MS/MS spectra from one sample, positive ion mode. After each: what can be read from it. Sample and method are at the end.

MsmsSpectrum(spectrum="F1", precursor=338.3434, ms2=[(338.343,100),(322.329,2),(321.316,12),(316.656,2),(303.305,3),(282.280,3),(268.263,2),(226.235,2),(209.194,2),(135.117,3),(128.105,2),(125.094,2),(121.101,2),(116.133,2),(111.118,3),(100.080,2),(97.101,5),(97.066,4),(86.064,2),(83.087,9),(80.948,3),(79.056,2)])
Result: The ion is C22H44NO+. This scan alone may not settle the call. RT = 9.3 min

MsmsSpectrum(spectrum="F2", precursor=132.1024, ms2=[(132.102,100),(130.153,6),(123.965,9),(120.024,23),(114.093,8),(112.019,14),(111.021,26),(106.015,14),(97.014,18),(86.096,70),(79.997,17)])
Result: Ion C6H14NO2+, likely [M+H]+ of C6H13NO2; structure open. RT = 10.6 min

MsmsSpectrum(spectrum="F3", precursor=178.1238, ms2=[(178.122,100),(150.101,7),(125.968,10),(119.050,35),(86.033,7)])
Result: Best ion formula, uncertain: C11H16NO+. This scan alone may not settle the call. RT = 8.7 min

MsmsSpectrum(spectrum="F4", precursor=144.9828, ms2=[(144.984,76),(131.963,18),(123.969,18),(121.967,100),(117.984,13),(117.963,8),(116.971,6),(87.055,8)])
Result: Likely inorganic or metal-containing ion. This scan alone may not settle the call. RT = 10.6 min

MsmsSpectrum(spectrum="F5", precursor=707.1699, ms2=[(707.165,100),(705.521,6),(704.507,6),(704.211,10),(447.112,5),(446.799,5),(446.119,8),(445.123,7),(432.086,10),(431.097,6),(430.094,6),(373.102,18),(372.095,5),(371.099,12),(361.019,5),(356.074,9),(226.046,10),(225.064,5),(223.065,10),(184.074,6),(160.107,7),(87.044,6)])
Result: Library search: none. Formula: undetermined. RT = 10.4 min

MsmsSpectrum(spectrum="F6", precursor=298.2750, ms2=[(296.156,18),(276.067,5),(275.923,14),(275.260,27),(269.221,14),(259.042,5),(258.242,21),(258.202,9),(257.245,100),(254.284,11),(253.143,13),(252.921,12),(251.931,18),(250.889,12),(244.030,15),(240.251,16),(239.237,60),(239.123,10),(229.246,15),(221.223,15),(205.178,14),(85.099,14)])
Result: The ion is C18H36NO2+. Some main peaks are unassigned, so the spectrum may be mixed. RT = 7.8 min

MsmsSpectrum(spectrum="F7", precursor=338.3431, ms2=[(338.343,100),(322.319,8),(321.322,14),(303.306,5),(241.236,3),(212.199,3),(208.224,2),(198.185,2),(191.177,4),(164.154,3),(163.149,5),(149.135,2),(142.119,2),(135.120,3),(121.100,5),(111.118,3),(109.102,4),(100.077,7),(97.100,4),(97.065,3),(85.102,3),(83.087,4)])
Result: The ion is C22H44NO+. This scan alone may not settle the call. RT = 9.4 min

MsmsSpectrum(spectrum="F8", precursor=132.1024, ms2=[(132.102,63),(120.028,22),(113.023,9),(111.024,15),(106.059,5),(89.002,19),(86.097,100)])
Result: Ion C6H14NO2+, likely [M+H]+ of C6H13NO2; structure open. This scan alone may not settle the call. RT = 7.9 min.
Assigned peaks: 86.097 C5H12N+ (loss of CH2O2); 132.102 precursor
Candidates for C6H13NO2 [M+H]+, with the chance of each: Leucine, CC(C)CC(N)C(=O)O 0.15; Isoleucine, CCC(C)C(N)C(=O)O 0.03; something else 0.82

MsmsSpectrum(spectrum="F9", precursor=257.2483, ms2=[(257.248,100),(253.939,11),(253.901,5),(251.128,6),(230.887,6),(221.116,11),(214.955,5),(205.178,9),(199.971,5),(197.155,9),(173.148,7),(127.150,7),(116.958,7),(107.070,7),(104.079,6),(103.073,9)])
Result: Best ion formula, uncertain: C16H33O2+. This scan alone may not settle the call. RT = 7.7 min

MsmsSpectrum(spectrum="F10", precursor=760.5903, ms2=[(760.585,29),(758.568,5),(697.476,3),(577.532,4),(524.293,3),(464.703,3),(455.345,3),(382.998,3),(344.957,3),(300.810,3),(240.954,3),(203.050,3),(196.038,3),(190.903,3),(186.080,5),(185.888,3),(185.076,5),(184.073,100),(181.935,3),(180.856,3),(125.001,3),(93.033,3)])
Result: Ion C42H83NO8P+, likely [M+H]+ of C42H82NO8P; structure open. RT = 9.4 min.
Assigned peaks: 184.073 C5H15NO4P+; 760.585 precursor

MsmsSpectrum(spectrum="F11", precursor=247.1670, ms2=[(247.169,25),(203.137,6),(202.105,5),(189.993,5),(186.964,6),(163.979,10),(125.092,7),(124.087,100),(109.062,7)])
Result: Best ion formula, uncertain: C16H23O2+. This scan alone may not settle the call. RT = 9.2 min

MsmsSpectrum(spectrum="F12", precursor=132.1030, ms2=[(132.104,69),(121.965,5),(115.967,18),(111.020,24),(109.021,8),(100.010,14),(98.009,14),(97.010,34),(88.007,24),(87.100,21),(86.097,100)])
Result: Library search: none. Formula: undetermined. Precursor loses CH2O2 to 86.097. RT = 9.5 min

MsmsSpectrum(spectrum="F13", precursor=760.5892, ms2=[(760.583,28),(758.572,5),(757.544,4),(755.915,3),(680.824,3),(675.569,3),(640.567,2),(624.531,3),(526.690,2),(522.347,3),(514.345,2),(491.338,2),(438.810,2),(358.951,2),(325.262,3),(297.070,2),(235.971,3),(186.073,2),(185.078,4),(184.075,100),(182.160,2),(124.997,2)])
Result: A weak lead: PC 34:1, C42H82NO8P, [M+H]+. RT = 9.9 min.
Assigned peaks: 184.075 C12H10NO+; 760.583 precursor

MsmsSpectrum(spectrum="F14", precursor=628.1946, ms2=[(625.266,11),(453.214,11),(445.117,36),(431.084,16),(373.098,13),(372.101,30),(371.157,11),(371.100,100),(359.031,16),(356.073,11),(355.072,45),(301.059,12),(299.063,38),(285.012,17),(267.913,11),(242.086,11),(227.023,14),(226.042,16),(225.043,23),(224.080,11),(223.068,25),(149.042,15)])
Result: Likely siloxane background ion. This scan alone may not settle the call. RT = 9.3 min

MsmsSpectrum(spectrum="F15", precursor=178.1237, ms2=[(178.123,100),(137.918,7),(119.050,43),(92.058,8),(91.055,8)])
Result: Best ion formula, uncertain: C11H16NO+. RT = 9.2 min.
Assigned peaks: 91.055 C7H7+ (loss of C4H9NO); 119.050 C8H7O+ (loss of C3H9N); 178.123 precursor

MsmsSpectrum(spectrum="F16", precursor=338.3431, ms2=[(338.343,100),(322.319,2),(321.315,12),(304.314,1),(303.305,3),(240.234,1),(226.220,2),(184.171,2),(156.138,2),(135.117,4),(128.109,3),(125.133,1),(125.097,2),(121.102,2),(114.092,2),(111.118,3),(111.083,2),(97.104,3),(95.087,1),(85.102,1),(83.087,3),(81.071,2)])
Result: Probably FA 22:1 amide, C22H43NO, as [M+H]+. This scan alone may not settle the call. RT = 9.4 min.
Assigned peaks: 114.092 C6H12NO+; 121.102 C9H13+; 125.133 C9H17+; 135.117 C10H15+; 156.138 C9H18NO+; 303.305 C22H39+ (loss of H2O + NH3); 321.315 C22H41O+ (loss of NH3); 338.343 precursor

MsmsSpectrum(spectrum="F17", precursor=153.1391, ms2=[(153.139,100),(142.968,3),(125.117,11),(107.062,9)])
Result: Best ion formula, uncertain: C9H17N2+. RT = 8.6 min

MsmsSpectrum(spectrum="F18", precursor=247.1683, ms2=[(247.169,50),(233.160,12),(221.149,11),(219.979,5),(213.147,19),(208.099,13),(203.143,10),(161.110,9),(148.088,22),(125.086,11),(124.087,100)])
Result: Best ion formula, uncertain: C16H23O2+. RT = 9.1 min.
Assigned peaks: 148.088 C10H12O+•; 203.143 C14H19O+ (loss of C2H4O); 247.169 precursor

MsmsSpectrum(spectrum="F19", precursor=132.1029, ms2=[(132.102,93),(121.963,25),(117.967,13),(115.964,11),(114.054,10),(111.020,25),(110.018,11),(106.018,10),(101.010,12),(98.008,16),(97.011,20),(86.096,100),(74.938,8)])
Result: Ion C6H14NO2+, likely [M+H]+ of C6H13NO2; structure open. RT = 10.6 min

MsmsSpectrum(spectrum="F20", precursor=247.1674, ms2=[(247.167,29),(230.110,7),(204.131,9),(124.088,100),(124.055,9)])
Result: Best ion formula, uncertain: C12H19N6+. This scan alone may not settle the call. RT = 10.5 min

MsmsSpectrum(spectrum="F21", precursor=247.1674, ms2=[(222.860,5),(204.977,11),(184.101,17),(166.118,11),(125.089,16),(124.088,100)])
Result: Best ion formula, uncertain: C12H19N6+. This scan alone may not settle the call. RT = 9.4 min.
Assigned peaks: 124.088 C6H10N3+

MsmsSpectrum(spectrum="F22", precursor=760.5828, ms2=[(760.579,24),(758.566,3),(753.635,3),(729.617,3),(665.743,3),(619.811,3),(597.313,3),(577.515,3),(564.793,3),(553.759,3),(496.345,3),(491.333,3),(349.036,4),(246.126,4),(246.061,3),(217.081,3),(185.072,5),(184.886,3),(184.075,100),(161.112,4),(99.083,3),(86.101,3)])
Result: Ion C42H83NO8P+, likely [M+H]+ of C42H82NO8P; structure open. RT = 9.2 min.
Assigned peaks: 184.075 C12H10NO+; 760.579 precursor

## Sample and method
Species: Mus musculus
Acquired on: Bruker impact HD (Q-TOF)
Study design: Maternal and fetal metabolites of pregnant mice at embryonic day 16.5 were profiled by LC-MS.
Run details: time: embryonic day 16.5
Study: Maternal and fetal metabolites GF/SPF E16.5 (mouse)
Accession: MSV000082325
